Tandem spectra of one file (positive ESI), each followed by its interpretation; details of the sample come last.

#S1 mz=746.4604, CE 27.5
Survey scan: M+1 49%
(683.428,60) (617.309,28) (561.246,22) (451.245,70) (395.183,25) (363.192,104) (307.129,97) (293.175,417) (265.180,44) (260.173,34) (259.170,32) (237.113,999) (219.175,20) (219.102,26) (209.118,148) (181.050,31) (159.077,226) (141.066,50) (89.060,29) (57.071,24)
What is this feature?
Best ion formula, uncertain: C40H64N3O10+. It comes off at 166 s.
Annotated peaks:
- 141.066 C6H9N2O2+
- 159.077 C6H11N2O3+
- 209.118 C12H17O3+
- 237.113 C13H17O4+
- 265.180 C16H25O3+
- 293.175 C17H25O4+
- 307.129 C15H19N2O5+
- 363.192 C19H27N2O5+
- 451.245 C23H35N2O7+
- 683.428 C39H59N2O8+ (loss of CH5NO2)

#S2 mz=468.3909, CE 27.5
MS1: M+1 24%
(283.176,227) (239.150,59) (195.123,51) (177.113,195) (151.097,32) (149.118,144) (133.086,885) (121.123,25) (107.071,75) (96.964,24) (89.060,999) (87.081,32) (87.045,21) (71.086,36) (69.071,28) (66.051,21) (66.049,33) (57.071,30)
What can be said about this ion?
C24H54NO7+; most likely C24H50O7 as [M+NH4]+. No structure assigned. Likely class: Organooxygen compounds. It comes off at 167 s.
Annotated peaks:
- 107.071 C4H11O3+
- 149.118 C7H17O3+
- 195.123 C8H19O5+
- 239.150 C10H23O6+
- 283.176 C12H27O7+
Candidates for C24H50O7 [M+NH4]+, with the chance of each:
- 0.38 Hexaethylene glycol monododecyl ether, CCCCCCCCCCCCOCCOCCOCCOCCOCCOCCO
- 0.05 CCCCCCCCCCC(C)OCCOCCOCCOCCOCCOCCO (in silico)
- 0.57 something else

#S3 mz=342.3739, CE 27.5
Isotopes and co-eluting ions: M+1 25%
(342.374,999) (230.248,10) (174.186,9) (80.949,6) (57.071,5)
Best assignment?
Best ion formula, uncertain: C22H48NO+. It comes off at 167 s.
Annotated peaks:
- 57.071 C4H9+
- 174.186 C10H24NO+
- 230.248 C14H32NO+
- 342.374 precursor
Candidates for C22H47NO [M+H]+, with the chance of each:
- 0.24 N-decyl-2-methylundecan-2-amine oxide, CCCCCCCCCC[NH+]([O-])C(C)(C)CCCCCCCCC
- 0.76 something else

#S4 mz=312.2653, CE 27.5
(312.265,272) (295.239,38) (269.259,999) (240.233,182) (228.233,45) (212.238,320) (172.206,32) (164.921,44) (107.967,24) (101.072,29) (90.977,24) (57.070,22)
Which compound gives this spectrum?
Best ion formula, uncertain: C17H34N3O2+. The spectrum may be mixed. It comes off at 167 s.
Annotated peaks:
- 212.238 C14H30N+
- 228.233 C14H30NO+ (loss of C3H4N2O)
- 240.233 C15H30NO+ (loss of C2H4N2O)
- 269.259 C16H33N2O+ (loss of HNCO)
- 312.265 precursor

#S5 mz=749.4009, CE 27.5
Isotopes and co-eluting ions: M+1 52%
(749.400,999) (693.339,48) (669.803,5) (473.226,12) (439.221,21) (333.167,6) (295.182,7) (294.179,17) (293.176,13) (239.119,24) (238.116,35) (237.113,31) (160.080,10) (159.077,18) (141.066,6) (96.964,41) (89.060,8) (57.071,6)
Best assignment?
Precursor loses C4H8 to 693.339. Low-mass fragments fit 159.077 C6H11N2O3+, 141.066 C6H9N2O2+, 89.060 C4H9O2+. Commonly read as 89.060 (polyethylene glycol unit), though other structures fit. Formula: undetermined. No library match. It comes off at 168 s.

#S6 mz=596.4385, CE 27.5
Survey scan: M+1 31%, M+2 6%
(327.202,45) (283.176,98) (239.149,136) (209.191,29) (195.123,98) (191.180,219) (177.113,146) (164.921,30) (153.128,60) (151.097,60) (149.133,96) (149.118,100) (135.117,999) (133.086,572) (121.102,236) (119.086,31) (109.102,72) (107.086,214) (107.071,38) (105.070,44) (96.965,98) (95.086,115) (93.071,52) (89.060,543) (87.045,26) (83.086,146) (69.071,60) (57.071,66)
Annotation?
Best ion formula, uncertain: C30H62NO10+. It comes off at 168 s.
Annotated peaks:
- 57.071 C4H9+
- 69.071 C5H9+
- 83.086 C6H11+
- 89.060 C4H9O2+
- 93.071 C7H9+
- 95.086 C7H11+
- 105.070 C8H9+
- 107.086 C8H11+
- 109.102 C8H13+
- 121.102 C9H13+
- 133.086 C6H13O3+
- 135.117 C10H15+
- 149.118 C7H17O3+
- 149.133 C11H17+
- 151.097 C6H15O4+
- 153.128 C10H17O+
- 177.113 C8H17O4+
- 191.180 C14H23+
- 195.123 C8H19O5+
- 239.149 C10H23O6+
- 283.176 C12H27O7+
- 327.202 C14H31O8+

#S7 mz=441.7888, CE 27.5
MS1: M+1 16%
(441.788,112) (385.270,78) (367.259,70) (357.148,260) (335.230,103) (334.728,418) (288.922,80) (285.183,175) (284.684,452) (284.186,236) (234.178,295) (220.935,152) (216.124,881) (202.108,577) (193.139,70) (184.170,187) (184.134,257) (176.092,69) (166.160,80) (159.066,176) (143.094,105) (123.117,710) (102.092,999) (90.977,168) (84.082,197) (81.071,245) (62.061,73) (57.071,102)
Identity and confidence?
Low-mass fragments fit 166.160 C11H20N+, 123.117 C9H15+, 102.092 C5H12NO+, 84.082 C5H10N+, 81.071 C6H9+. Commonly read as 84.082 (lysine or pipecolate immonium), though other structures fit. Formula: undetermined. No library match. It comes off at 169 s.

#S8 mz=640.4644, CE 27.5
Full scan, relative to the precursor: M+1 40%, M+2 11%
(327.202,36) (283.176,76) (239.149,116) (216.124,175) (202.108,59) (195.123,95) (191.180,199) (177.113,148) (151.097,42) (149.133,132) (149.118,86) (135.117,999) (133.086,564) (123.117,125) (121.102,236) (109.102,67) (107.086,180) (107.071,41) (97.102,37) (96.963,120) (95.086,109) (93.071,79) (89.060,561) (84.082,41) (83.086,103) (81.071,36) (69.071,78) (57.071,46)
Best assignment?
Best ion formula, uncertain: C32H66NO11+. This spectrum alone may not be enough to confirm it. It comes off at 169 s.
Annotated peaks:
- 57.071 C4H9+
- 69.071 C5H9+
- 83.086 C6H11+
- 89.060 C4H9O2+
- 93.071 C7H9+
- 95.086 C7H11+
- 107.071 C4H11O3+
- 107.086 C8H11+
- 109.102 C8H13+
- 121.102 C9H13+
- 123.117 C9H15+
- 133.086 C6H13O3+
- 135.117 C10H15+
- 149.118 C7H17O3+
- 149.133 C11H17+
- 151.097 C6H15O4+
- 177.113 C8H17O4+
- 191.180 C14H23+
- 195.123 C8H19O5+
- 202.108 C9H16NO4+
- 216.124 C10H18NO4+
- 239.149 C10H23O6+
- 283.176 C12H27O7+

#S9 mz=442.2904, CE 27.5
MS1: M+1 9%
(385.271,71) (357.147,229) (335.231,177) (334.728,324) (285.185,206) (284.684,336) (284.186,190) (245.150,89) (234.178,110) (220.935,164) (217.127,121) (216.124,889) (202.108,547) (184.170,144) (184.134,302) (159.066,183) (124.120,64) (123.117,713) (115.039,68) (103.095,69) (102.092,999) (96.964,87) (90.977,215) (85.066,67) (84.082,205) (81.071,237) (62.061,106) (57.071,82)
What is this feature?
Low-mass fragments fit 123.117 C9H15+, 115.039 C5H7O3+, 102.092 C5H12NO+, 85.066 C5H9O+, 84.082 C5H10N+, 81.071 C6H9+. Commonly read as 84.082 (lysine or pipecolate immonium), though other structures fit. Formula: undetermined. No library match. It comes off at 170 s.

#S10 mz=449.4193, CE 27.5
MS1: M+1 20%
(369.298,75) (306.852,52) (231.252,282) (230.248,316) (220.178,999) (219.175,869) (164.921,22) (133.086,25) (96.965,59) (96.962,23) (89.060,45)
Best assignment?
Ion formula C29H54NO2+; adduct and structure open. What was isolated is the M+1 isotope of that ion. It comes off at 170 s.

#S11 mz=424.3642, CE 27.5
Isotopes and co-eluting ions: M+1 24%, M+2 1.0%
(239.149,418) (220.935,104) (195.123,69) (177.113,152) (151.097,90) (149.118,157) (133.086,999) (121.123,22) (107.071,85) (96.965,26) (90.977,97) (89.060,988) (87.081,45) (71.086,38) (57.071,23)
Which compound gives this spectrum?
Likely Laureth-5, CCCCCCCCCCCCOCCOCCOCCOCCOCCO or a close isomer (C22H46O6, [M+NH4]+). Likely class: Organooxygen compounds. It comes off at 171 s.
Annotated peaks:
- 87.081 C5H11O+
- 107.071 C4H11O3+
- 149.118 C7H17O3+
- 151.097 C6H15O4+
- 195.123 C8H19O5+
- 239.149 C10H23O6+
Candidates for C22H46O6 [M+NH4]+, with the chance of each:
- 0.24 Laureth-5, CCCCCCCCCCCCOCCOCCOCCOCCOCCO
- 0.17 CCCCCCCCCCC(C)OCCOCCOCCOCCOCCO
- 0.09 CCCCCCCCCC(CC)OCCOCCOCCOCCOCCO
- 0.04 CCCCCCCC(CCCC)OCCOCCOCCOCCOCCO
- 0.46 something else

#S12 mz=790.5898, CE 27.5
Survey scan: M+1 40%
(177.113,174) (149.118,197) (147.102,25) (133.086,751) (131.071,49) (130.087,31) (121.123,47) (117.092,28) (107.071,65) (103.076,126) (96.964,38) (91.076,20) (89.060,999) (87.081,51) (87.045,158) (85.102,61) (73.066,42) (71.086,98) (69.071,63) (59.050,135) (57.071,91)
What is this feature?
Best ion formula, uncertain: C39H84NO14+. It comes off at 173 s.
Annotated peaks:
- 57.071 C4H9+
- 59.050 C3H7O+
- 69.071 C5H9+
- 71.086 C5H11+
- 73.066 C4H9O+
- 85.102 C6H13+
- 87.045 C4H7O2+
- 87.081 C5H11O+
- 89.060 C4H9O2+
- 103.076 C5H11O2+
- 107.071 C4H11O3+
- 131.071 C6H11O3+
- 133.086 C6H13O3+
- 149.118 C7H17O3+
- 177.113 C8H17O4+
Candidates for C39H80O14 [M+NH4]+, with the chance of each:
- 0.47 CCCCCCCCCCCCCOCCOCCOCCOCCOCCOCCOCCOCCOCCOCCOCCOCCOCCO
- 0.53 something else

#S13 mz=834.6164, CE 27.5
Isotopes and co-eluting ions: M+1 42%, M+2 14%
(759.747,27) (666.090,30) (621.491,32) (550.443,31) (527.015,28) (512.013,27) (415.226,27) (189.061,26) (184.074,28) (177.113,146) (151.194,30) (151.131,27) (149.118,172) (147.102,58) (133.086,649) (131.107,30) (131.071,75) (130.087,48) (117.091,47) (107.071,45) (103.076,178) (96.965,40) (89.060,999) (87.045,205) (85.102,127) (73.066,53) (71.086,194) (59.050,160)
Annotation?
Tentatively CCCCCCCCCCCCCOCCOCCOCCOCCOCCOCCOCCOCCOCCOCCOCCOCCOCCOCCO or a related isomer (C41H84O15, [M+NH4]+). Likely class: Organooxygen compounds. It comes off at 173 s.
Annotated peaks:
- 59.050 C3H7O+
- 71.086 C5H11+
- 73.066 C4H9O+
- 85.102 C6H13+
- 87.045 C4H7O2+
- 89.060 C4H9O2+
- 103.076 C5H11O2+
- 107.071 C4H11O3+
- 117.091 C6H13O2+
- 131.071 C6H11O3+
- 133.086 C6H13O3+
- 147.102 C7H15O3+
- 149.118 C7H17O3+
- 177.113 C8H17O4+
Candidates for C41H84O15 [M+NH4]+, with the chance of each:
- 0.41 CCCCCCCCCCCCCOCCOCCOCCOCCOCCOCCOCCOCCOCCOCCOCCOCCOCCOCCO
- 0.13 CC(C)CCCCCCCCCCOCCOCCOCCOCCOCCOCCOCCOCCOCCOCCOCCOCCOCCOCCO
- 0.46 something else

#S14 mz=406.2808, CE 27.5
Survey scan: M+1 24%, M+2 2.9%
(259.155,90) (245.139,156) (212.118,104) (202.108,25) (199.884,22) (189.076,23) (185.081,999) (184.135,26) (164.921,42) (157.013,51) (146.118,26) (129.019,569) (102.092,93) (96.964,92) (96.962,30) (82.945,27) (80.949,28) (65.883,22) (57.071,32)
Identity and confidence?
Tentatively CCCCCCOC(=O)C(O)(CC(=O)OCCCC)CC(=O)OCCCC or a related isomer (C20H36O7, [M+NH4]+). Likely class: Carboxylic acids and derivatives. It comes off at 174 s.
Annotated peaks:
- 129.019 C5H5O4+
- 157.013 C6H5O5+
- 185.081 C9H13O4+
- 245.139 C12H21O5+
- 259.155 C13H23O5+
Candidates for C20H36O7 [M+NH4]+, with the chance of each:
- 0.41 CCCCCCOC(=O)C(O)(CC(=O)OCCCC)CC(=O)OCCCC
- 0.07 CCCCCCOC(=O)CC(O)(CC(=O)OCCCC)C(=O)OCCCC (in silico)
- 0.52 something else

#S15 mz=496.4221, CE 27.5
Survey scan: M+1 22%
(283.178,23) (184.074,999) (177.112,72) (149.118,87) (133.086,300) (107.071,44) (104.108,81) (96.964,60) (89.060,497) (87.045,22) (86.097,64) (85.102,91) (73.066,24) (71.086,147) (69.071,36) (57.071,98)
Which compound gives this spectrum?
Low-mass fragments fit 149.118 C7H17O3+, 133.086 C6H13O3+, 104.108 C5H14NO+, 89.060 C4H9O2+, 86.097 C5H12N+, 85.102 C6H13+, 71.086 C5H11+. Commonly read as 133.086 (polyethylene glycol unit), 89.060 (polyethylene glycol unit), though other structures fit. Formula: undetermined. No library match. It comes off at 175 s.

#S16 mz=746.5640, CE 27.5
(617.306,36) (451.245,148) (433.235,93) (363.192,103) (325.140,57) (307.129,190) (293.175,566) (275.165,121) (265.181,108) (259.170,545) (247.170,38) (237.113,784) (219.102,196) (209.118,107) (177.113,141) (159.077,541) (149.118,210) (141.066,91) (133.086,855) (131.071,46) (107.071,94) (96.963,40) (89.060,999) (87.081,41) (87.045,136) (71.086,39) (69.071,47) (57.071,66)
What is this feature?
C37H80NO13+; most likely C37H76O13 as [M+NH4]+. No structure assigned. The spectrum may be mixed. It comes off at 175 s.
Annotated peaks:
- 57.071 C4H9+
- 69.071 C5H9+
- 87.045 C4H7O2+
- 87.081 C5H11O+
- 89.060 C4H9O2+
- 107.071 C4H11O3+
- 131.071 C6H11O3+
- 133.086 C6H13O3+
- 149.118 C7H17O3+
- 177.113 C8H17O4+
- 209.118 C12H17O3+
- 219.102 C13H15O3+
- 237.113 C13H17O4+
- 259.170 C17H23O2+
- 265.181 C16H25O3+
- 275.165 C17H23O3+
- 293.175 C17H25O4+
Candidates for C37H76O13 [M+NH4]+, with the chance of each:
- 0.22 CCCCCCCCCCCCCOCCOCCOCCOCCOCCOCCOCCOCCOCCOCCOCCOCCO
- 0.78 something else

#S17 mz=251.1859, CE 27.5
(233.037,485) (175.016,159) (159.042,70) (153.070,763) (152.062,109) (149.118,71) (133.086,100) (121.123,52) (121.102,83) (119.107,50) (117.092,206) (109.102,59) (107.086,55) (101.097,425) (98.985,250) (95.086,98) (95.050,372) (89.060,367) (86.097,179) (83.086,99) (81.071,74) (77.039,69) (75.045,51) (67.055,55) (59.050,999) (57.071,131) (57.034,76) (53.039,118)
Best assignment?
Low-mass fragments fit 149.118 C7H17O3+, 133.086 C6H13O3+, 117.092 C6H13O2+, 101.097 C6H13O+, 89.060 C4H9O2+, 86.097 C5H12N+, 75.045 C3H7O2+. Commonly read as 89.060 (polyethylene glycol unit), 86.097 (leucine or isoleucine immonium), though other structures fit. Formula: undetermined. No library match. The spectrum may be mixed. It comes off at 175 s.

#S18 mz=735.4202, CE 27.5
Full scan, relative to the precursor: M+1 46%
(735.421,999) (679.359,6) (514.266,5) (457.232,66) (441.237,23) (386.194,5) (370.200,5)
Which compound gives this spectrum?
Best ion formula, uncertain: C40H60N2NaO9+. It comes off at 177 s.
Annotated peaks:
- 370.200 C20H29NNaO4+
- 386.194 C20H29NNaO5+
- 441.237 C23H34N2NaO5+
- 457.232 C23H34N2NaO6+
- 679.359 C36H52N2NaO9+ (loss of C4H8)
- 735.421 precursor

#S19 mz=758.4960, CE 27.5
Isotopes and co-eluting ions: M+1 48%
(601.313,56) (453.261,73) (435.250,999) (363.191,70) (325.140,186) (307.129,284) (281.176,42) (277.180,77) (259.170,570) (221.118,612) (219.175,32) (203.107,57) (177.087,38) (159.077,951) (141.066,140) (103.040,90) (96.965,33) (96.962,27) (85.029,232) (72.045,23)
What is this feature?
Low-mass fragments fit 159.077 C6H11N2O3+, 141.066 C6H9N2O2+, 103.040 C4H7O3+, 85.029 C4H5O2+. Formula candidates: C42H68N3O9+ (score 0.25, explains 96%). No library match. It comes off at 177 s.

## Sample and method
Source: Homo sapiens
Acquired on: Thermo Q Exactive Orbitrap
Study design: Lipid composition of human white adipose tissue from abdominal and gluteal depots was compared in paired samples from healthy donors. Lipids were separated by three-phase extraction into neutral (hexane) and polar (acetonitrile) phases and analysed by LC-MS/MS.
Run details: clinical group: healthy; extract: acetonitrile phase (polar lipids); material: adipose tissue; sample source: Gluteal WAT; extraction phase: ACN
Study: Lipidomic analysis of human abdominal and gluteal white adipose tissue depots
